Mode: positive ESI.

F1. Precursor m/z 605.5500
s (50-100%): 95.0858 [C7H11+], 97.1014 [C7H13+], 109.1014 [C8H13+]. m (10-50%): 111.1171 [C8H15+], 121.1014 [C9H13+], 123.1170 [C9H15+], 135.1170 [C10H15+], 265.2537 [C18H33O+], 266.2856, 284.2955.
Identity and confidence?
Ion formula probably C39H73O4+. A better scan would help confirm this. Elutes at 63.1 min.

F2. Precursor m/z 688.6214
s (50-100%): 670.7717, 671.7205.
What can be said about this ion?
Ion formula probably C42H83NNaO4+. This ion alone may not settle the call. Elutes at 63.3 min.

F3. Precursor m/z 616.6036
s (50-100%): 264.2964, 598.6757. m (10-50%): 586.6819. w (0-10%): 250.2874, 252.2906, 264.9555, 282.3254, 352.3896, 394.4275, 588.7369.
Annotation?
Ion formula C41H78NO2+; adduct and structure open. A better scan would help confirm this. Much of the strong signal is not assigned to this ion. Elutes at 63.3 min.

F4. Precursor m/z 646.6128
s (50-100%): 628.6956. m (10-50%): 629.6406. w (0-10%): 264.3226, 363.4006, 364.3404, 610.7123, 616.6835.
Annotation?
Ion formula C42H80NO3+; adduct and structure open. A better scan would help confirm this. Much of the strong signal is not assigned to this ion. Elutes at 62.9 min.

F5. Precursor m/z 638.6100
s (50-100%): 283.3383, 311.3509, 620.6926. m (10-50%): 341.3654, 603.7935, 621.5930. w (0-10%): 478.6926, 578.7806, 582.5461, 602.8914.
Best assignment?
Ion formula probably C40H80NO4+. A better scan would help confirm this. Elutes at 63.3 min.

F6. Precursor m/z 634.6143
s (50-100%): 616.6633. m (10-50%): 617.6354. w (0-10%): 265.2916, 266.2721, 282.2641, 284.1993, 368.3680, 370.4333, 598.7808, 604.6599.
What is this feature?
Ion formula C41H80NO3+; adduct and structure open. A better scan would help confirm this. Elutes at 63.3 min.

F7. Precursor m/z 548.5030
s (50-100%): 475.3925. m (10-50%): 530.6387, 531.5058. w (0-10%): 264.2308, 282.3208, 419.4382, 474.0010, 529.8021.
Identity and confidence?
Ion formula probably C35H66NO3+. A better scan would help confirm this. Much of the strong signal is not assigned to this ion. Elutes at 63.0 min.

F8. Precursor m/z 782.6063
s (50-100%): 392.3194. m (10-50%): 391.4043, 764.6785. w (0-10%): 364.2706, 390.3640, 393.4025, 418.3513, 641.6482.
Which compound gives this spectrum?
Ion formula C45H85NO7P+; adduct and structure open. A better scan would help confirm this. Elutes at 63.3 min.

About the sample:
Source: Homo sapiens
Acquired on: LTQ Orbitrap Velos
Preparation in this study: MPLEx chloroform/methanol extraction of cells; lipid (organic) phase dried and analysed by reversed-phase LC-MS/MS on LTQ Orbitrap Velos, positive mode, HSS T3 column.
Sample: extract: MPLEx chloroform/methanol, lipid phase; treatment: mock infection; material: primary human airway epithelial cells; method: lipidomics, positive mode, LC-MS/MS, LTQ Orbitrap Velos; time: 0 h
Study: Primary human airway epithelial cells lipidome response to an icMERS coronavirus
